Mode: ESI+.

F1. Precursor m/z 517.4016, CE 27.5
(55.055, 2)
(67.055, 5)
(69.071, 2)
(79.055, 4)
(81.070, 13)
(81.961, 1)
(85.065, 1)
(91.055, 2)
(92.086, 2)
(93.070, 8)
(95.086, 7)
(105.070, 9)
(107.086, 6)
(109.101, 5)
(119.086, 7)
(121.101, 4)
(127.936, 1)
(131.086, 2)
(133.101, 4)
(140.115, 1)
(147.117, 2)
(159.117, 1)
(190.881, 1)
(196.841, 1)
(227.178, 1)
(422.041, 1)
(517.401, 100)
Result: Small ions: 159.117 C12H15+, 147.117 C11H15+, 133.101 C10H13+, 131.086 C10H11+, 121.101 C9H13+, 119.086 C9H11+, 109.101 C8H13+, 107.086 C8H11+, 105.070 C8H9+, 95.086 C7H11+, 93.070 C7H9+, 91.055 C7H7+, 85.065 C5H9O+, 81.070 C6H9+, 79.055 C6H7+, 67.055 C5H7+. Often a marker: 91.055 (benzyl or tropylium); isomers are possible. Candidate ion formulas, none certain: C36H53O2+ 0.30. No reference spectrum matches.

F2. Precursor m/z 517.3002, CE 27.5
(55.055, 21) C4H7+
(67.055, 48) C5H7+
(69.071, 22) C5H9+
(71.050, 20) C4H7O+
(79.055, 25) C6H7+
(81.070, 73) C6H9+
(83.049, 12) C5H7O+
(91.055, 25) C7H7+
(93.070, 56) C7H9+
(95.049, 23) C6H7O+
(95.086, 50) C7H11+
(105.070, 69) C8H9+
(107.086, 59) C8H11+
(109.065, 19) C7H9O+
(109.101, 94) C8H13+
(119.086, 56) C9H11+
(121.101, 40) C9H13+
(123.044, 36) C7H7O2+
(123.081, 12) C8H11O+
(131.086, 32) C10H11+
(133.101, 65) C10H13+
(135.117, 19) C10H15+
(139.039, 42) C7H7O3+
(145.101, 49) C11H13+
(147.117, 39) C11H15+
(157.101, 19) C12H13+
(159.117, 42) C12H15+
(161.132, 14) C12H17+
(171.117, 15) C13H15+
(173.132, 34) C13H17+
(187.148, 22) C14H19+
(199.148, 12) C15H19+
(201.163, 23)
(283.205, 18) C20H27O+
(301.215, 100)
(319.227, 16) C20H31O3+
Result: Best ion formula, uncertain: C26H45O10+. Confidence 0.63.

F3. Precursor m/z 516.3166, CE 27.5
(55.055, 8) C4H7+
(67.055, 16) C5H7+
(69.034, 5) C4H5O+
(69.070, 6) C5H9+
(71.050, 23) C4H7O+
(79.055, 6) C6H7+
(81.070, 19) C6H9+
(83.050, 5) C5H7O+
(83.086, 6) C6H11+
(85.029, 5) C4H5O2+
(85.065, 8) C5H9O+
(91.054, 7) C7H7+
(93.070, 21) C7H9+
(95.049, 5) C6H7O+
(95.086, 15) C7H11+
(97.101, 6) C7H13+
(105.070, 20) C8H9+
(107.086, 33) C8H11+
(109.101, 57) C8H13+
(119.086, 14) C9H11+
(121.065, 8) C8H9O+
(121.101, 12) C9H13+
(125.096, 35) C8H13O+
(131.086, 7) C10H11+
(133.101, 16) C10H13+
(135.117, 5) C10H15+
(137.096, 8) C9H13O+
(143.107, 100) C8H15O2+
(145.101, 9) C11H13+
(147.117, 19) C11H15+
(157.101, 5) C12H13+
(159.117, 7) C12H15+
(187.148, 6) C14H19+
(197.132, 5) C15H17+
(215.143, 9) C15H19O+
(301.216, 22)
Result: Best ion formula, uncertain: C26H46NO9+. Confidence 0.69.

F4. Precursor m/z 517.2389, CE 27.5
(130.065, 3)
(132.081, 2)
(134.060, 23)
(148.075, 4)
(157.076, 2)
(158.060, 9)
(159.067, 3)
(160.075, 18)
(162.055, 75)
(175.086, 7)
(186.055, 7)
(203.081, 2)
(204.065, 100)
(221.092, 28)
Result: Candidate ion formulas, none certain: C23H37N2O11+ 0.42. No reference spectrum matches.

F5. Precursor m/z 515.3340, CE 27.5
(55.055, 1) C4H7+
(81.070, 2) C6H9+
(85.933, 1)
(92.086, 3)
(107.085, 1) C8H11+
(313.193, 1)
(321.275, 1) C19H38NaO2+
(435.899, 1)
(471.344, 5) C28H48NaO4+ (CO2 lost)
(483.086, 1)
(515.334, 100) precursor
Result: Best ion formula, uncertain: C29H48NaO6+. Confidence 0.74.

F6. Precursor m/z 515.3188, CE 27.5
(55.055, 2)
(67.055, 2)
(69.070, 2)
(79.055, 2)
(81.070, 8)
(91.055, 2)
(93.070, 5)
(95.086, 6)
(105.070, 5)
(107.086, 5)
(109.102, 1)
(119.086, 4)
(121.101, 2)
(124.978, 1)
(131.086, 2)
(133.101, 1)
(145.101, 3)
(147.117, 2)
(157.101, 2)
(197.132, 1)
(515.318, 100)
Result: Small ions: 157.101 C12H13+, 147.117 C11H15+, 145.101 C11H13+, 133.101 C10H13+, 131.086 C10H11+, 121.101 C9H13+, 119.086 C9H11+, 109.102 C8H13+, 107.086 C8H11+, 105.070 C8H9+, 95.086 C7H11+, 93.070 C7H9+, 91.055 C7H7+, 81.070 C6H9+, 79.055 C6H7+, 69.070 C5H9+, 67.055 C5H7+. Often a marker: 91.055 (benzyl or tropylium); isomers are possible. Candidate ion formulas, none certain: C31H47O4S+ 0.27; C27H47O9+ 0.10; C25H48NaO9+ 0.08. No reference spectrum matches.

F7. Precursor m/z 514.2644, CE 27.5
(69.034, 18) C4H5O+
(81.070, 14) C6H9+
(85.029, 28) C4H5O2+
(91.055, 13) C7H7+
(93.070, 12) C7H9+
(97.029, 17) C5H5O2+
(105.070, 16) C8H9+
(107.086, 19) C8H11+
(119.086, 28) C9H11+
(121.101, 18) C9H13+
(131.086, 36) C10H11+
(133.101, 22) C10H13+
(145.101, 25) C11H13+
(157.101, 15) C12H13+
(158.109, 13) C12H14+•
(159.080, 32) C11H11O+
(159.117, 32) C12H15+
(160.088, 27) C11H12O+•
(171.117, 14) C13H15+
(173.096, 15) C12H13O+
(173.132, 85) C13H17+
(183.117, 13) C14H15+
(186.103, 15) C13H14O+•
(187.112, 61) C13H15O+
(191.034, 16) C10H7O4+
(201.127, 62) C14H17O+
(202.135, 26) C14H18O+•
(203.143, 13) C14H19O+
(211.111, 24) C15H15O+
(219.138, 62) C14H19O2+
(239.106, 20)
(253.158, 21)
(271.168, 22) C18H23O2+
(281.153, 12) C19H21O2+
(299.164, 51)
(317.174, 100) C19H25O4+
Result: Best ion formula, uncertain: C25H40NO10+. Confidence 0.70.

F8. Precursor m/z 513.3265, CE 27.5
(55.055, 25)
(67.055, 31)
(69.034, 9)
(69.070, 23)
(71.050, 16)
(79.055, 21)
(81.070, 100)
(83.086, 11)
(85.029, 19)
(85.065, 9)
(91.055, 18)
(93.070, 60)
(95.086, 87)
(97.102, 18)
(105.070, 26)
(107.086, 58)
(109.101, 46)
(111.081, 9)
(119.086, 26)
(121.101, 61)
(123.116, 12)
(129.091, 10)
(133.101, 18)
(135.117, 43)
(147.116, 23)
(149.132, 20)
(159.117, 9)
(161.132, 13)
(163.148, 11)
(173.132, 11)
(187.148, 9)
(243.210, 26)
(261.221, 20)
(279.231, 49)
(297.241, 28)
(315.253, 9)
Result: Candidate ion formulas, none certain: C24H49O11+ 0.76. The first would be C24H48O11 as [M+H]+. Under C24H49O11+: fragments: 315.253 C18H35O4+, 279.231 C18H31O2+, 261.221 C18H29O+, 243.210 C18H27+, 187.148 C14H19+, 173.132 C13H17+, 163.148 C12H19+, 161.132 C12H17+, 159.117 C12H15+, 149.132 C11H17+, 147.116 C11H15+, 135.117 C10H15+, 133.101 C10H13+, 129.091 C7H13O2+, 123.116 C9H15+, 121.101 C9H13+, 119.086 C9H11+, 111.081 C7H11O+, 109.101 C8H13+, 107.086 C8H11+, 105.070 C8H9+, 97.102 C7H13+, 95.086 C7H11+, 93.070 C7H9+, 91.055 C7H7+, 85.065 C5H9O+, 85.029 C4H5O2+, 83.086 C6H11+, 81.070 C6H9+, 79.055 C6H7+, 71.050 C4H7O+, 69.070 C5H9+, 69.034 C4H5O+, 67.055 C5H7+, 55.055 C4H7+. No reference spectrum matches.

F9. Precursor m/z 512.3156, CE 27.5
(55.055, 2)
(57.071, 9) C4H9+
(69.070, 3)
(70.066, 6)
(71.086, 4) C5H11+
(79.055, 4)
(81.070, 3)
(88.076, 9)
(89.060, 6)
(95.050, 2)
(95.086, 3)
(102.092, 6)
(103.054, 3)
(105.070, 100) C8H9+
(121.065, 3)
(133.086, 2)
(183.101, 11) C10H15O3+
(209.133, 3)
(228.232, 2)
(256.263, 19)
(274.274, 2)
(283.263, 21)
(287.163, 5) C18H23O3+
(311.295, 2)
Result: Best ion formula, uncertain: C34H42NO3+. Confidence 0.68.

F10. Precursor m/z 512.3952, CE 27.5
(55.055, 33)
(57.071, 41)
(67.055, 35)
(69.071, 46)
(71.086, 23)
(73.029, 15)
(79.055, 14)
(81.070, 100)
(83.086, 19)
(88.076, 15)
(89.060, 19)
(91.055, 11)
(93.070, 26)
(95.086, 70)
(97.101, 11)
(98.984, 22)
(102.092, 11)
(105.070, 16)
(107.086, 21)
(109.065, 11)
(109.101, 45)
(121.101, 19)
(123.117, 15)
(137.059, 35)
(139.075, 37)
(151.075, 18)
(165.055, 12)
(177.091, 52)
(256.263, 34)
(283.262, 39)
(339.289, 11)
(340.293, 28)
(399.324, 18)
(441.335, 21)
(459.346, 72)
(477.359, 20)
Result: Losses from the precursor: H2O + NH3 to 477.359. Candidate ion formulas, none certain: C29H54NO6+ 0.81. Under C29H54NO6+: assigned ions: 477.359 C29H49O5+, 459.346 C29H47O4+, 441.335 C29H45O3+, 339.289 C21H39O3+, 283.262 C18H35O2+, 256.263 C16H34NO+, 177.091 C11H13O2+, 165.055 C9H9O3+, 151.075 C9H11O2+, 139.075 C8H11O2+, 137.059 C8H9O2+, 123.117 C9H15+, 121.101 C9H13+, 109.101 C8H13+, 109.065 C7H9O+, 107.086 C8H11+, 105.070 C8H9+, 97.101 C7H13+, 95.086 C7H11+, 93.070 C7H9+, 91.055 C7H7+, 83.086 C6H11+, 81.070 C6H9+, 79.055 C6H7+, 73.029 C3H5O2+, 71.086 C5H11+, 69.071 C5H9+, 67.055 C5H7+, 57.071 C4H9+, 55.055 C4H7+. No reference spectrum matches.

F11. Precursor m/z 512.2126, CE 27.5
(55.055, 25) C4H7+
(57.034, 38) C3H5O+
(67.055, 37) C5H7+
(69.034, 97) C4H5O+
(69.071, 41) C5H9+
(79.055, 19) C6H7+
(81.070, 100) C6H9+
(83.086, 17) C6H11+
(85.029, 74) C4H5O2+
(87.045, 53) C4H7O2+
(91.055, 11) C7H7+
(93.070, 29) C7H9+
(95.086, 92) C7H11+
(97.029, 69) C5H5O2+
(97.102, 16) C7H13+
(105.070, 12) C8H9+
(107.086, 34) C8H11+
(109.101, 51) C8H13+
(115.039, 57) C5H7O3+
(119.086, 12) C9H11+
(121.101, 25) C9H13+
(123.080, 24) C8H11O+
(123.117, 23) C9H15+
(133.049, 46) C5H9O4+
(133.101, 11) C10H13+
(135.117, 25) C10H15+
(149.133, 14) C11H17+
(150.076, 11) C5H12NO4+
(155.086, 12) C12H11+
(183.080, 94) C13H11O+
(197.096, 31) C14H13O+
(225.091, 16) C15H13O2+
(261.221, 14) C18H29O+
(279.231, 58) C18H31O2+
(297.242, 71)
(315.252, 19)
Result: Best ion formula, uncertain: C24H34NO11+. Confidence 0.70.

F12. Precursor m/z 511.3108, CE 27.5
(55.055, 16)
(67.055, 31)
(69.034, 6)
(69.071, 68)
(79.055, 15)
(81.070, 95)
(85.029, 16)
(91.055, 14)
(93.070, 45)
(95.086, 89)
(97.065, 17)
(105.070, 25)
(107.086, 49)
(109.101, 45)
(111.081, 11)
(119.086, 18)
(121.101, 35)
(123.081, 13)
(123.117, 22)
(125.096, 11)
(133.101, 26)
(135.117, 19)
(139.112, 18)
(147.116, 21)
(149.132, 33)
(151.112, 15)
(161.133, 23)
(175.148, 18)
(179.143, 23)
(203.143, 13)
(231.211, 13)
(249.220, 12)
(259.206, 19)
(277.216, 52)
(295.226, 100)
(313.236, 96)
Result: Candidate ion formulas, none certain: C24H47O11+ 0.79. The first would be C24H46O11 as [M+H]+. Under C24H47O11+: peaks explained: 313.236 C18H33O4+, 277.216 C18H29O2+, 259.206 C18H27O+, 249.220 C17H29O+, 231.211 C17H27+, 203.143 C14H19O+, 179.143 C12H19O+, 175.148 C13H19+, 161.133 C12H17+, 151.112 C10H15O+, 149.132 C11H17+, 147.116 C11H15+, 139.112 C9H15O+, 135.117 C10H15+, 133.101 C10H13+, 125.096 C8H13O+, 123.117 C9H15+, 123.081 C8H11O+, 121.101 C9H13+, 119.086 C9H11+, 111.081 C7H11O+, 109.101 C8H13+, 107.086 C8H11+, 105.070 C8H9+, 97.065 C6H9O+, 95.086 C7H11+, 93.070 C7H9+, 91.055 C7H7+, 85.029 C4H5O2+, 81.070 C6H9+, 79.055 C6H7+, 69.071 C5H9+, 69.034 C4H5O+, 67.055 C5H7+, 55.055 C4H7+. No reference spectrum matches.

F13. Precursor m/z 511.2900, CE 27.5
(55.019, 33) C3H3O+
(55.055, 65) C4H7+
(57.034, 28) C3H5O+
(67.055, 100) C5H7+
(69.071, 25) C5H9+
(79.055, 75) C6H7+
(81.034, 81) C5H5O+
(81.070, 78) C6H9+
(83.050, 40) C5H7O+
(83.086, 37) C6H11+
(85.029, 34) C4H5O2+
(91.055, 64) C7H7+
(93.070, 47) C7H9+
(95.049, 44) C6H7O+
(95.086, 36) C7H11+
(97.065, 15) C6H9O+
(97.102, 19) C7H13+
(105.070, 51) C8H9+
(107.049, 21) C7H7O+
(107.086, 31) C8H11+
(109.101, 27) C8H13+
(111.081, 14) C7H11O+
(119.086, 39) C9H11+
(121.101, 18) C9H13+
(125.096, 19) C8H13O+
(129.070, 15) C10H9+
(131.085, 26) C10H11+
(133.101, 20) C10H13+
(147.117, 20) C11H15+
(157.101, 15) C12H13+
(175.111, 13) C12H15O+
(193.122, 32) C12H17O2+
(211.132, 27) C12H19O3+
(439.270, 13) C24H39O7+ (C3H4O2 lost)
(493.277, 20)
(511.291, 25) precursor
Result: C27H43O9+; most likely C27H42O9 as [M+H]+. No structure assigned. Confidence 0.75.

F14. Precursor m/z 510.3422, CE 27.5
(55.055, 3)
(57.071, 4) C4H9+
(67.055, 4) C5H7+
(70.066, 21) C4H8N+
(71.086, 3)
(79.055, 7) C6H7+
(81.070, 12) C6H9+
(88.076, 3)
(91.055, 4)
(93.070, 8) C7H9+
(95.049, 8) C6H7O+
(95.086, 5) C7H11+
(104.079, 2)
(105.070, 13) C8H9+
(107.049, 3)
(107.086, 3)
(109.065, 4)
(109.101, 2)
(113.020, 2)
(117.070, 2)
(119.086, 9) C9H11+
(123.081, 2)
(132.102, 9) C6H14NO2+
(135.081, 3)
(139.039, 2)
(145.101, 2)
(146.117, 10) C7H16NO2+
(149.023, 100) C8H5O3+
(159.117, 2)
(193.049, 94) C10H9O4+
(212.238, 2)
(237.075, 95) C12H13O5+
(300.289, 37)
(357.230, 2)
(436.176, 2)
(510.342, 99) precursor
Result: Best ion formula, uncertain: C28H48NO7+. Confidence 0.64.
Structure candidates for C28H47NO7 [M+H]+, most likely first: CCCCCCCCCCCCN(CCOCCO)CCOC(=O)c1ccc(C(=O)OCCO)cc1 (in silico), p=0.17; not listed, p=0.83

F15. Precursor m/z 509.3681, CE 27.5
(55.055, 27) C4H7+
(57.071, 19) C4H9+
(67.055, 33) C5H7+
(69.071, 62) C5H9+
(71.086, 9) C5H11+
(79.055, 11) C6H7+
(81.070, 100) C6H9+
(83.086, 33) C6H11+
(85.029, 11) C4H5O2+
(85.065, 11) C5H9O+
(91.055, 4) C7H7+
(93.070, 23) C7H9+
(95.086, 89) C7H11+
(97.102, 24) C7H13+
(99.081, 8) C6H11O+
(105.070, 5) C8H9+
(107.086, 19) C8H11+
(109.101, 63) C8H13+
(111.080, 4) C7H11O+
(111.117, 15) C8H15+
(121.101, 15) C9H13+
(123.117, 37) C9H15+
(125.132, 5) C9H17+
(135.117, 11) C10H15+
(137.132, 12) C10H17+
(149.132, 21) C11H17+
(151.148, 6) C11H19+
(163.148, 7) C12H19+
(165.164, 5) C12H21+
(179.179, 3)
(193.195, 4) C14H25+
(257.043, 11)
(275.273, 9) C20H35+
(281.284, 9) C19H37O+
(293.283, 30)
(311.293, 9)
Result: Best ion formula, uncertain: C26H53O9+. Confidence 0.58.

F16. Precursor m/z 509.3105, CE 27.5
(55.019, 13) C3H3O+
(55.055, 68) C4H7+
(57.034, 13) C3H5O+
(67.055, 68) C5H7+
(69.071, 46) C5H9+
(71.050, 16) C4H7O+
(79.055, 66) C6H7+
(81.034, 25) C5H5O+
(81.070, 100) C6H9+
(83.086, 45) C6H11+
(85.065, 14) C5H9O+
(91.055, 43) C7H7+
(93.070, 62) C7H9+
(95.049, 30) C6H7O+
(95.086, 80) C7H11+
(97.102, 47) C7H13+
(105.070, 45) C8H9+
(107.049, 39) C7H7O+
(107.086, 44) C8H11+
(109.065, 22) C7H9O+
(109.101, 52) C8H13+
(117.070, 18) C9H9+
(119.086, 23) C9H11+
(121.065, 25) C8H9O+
(121.101, 31) C9H13+
(123.117, 28) C9H15+
(125.096, 29) C8H13O+
(131.085, 26) C10H11+
(135.080, 15) C9H11O+
(135.117, 13) C10H15+
(145.101, 18) C11H13+
(293.284, 17) C20H37O+
(367.226, 22)
(385.237, 28)
(459.274, 43) C27H39O6+ (CH6O2 lost)
(477.284, 33) C27H41O7+ (CH4O lost)
Result: Best ion formula, uncertain: C28H45O8+. Confidence 0.78.

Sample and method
Study organism: Cercis glabra
MS platform: Q Exactive
Data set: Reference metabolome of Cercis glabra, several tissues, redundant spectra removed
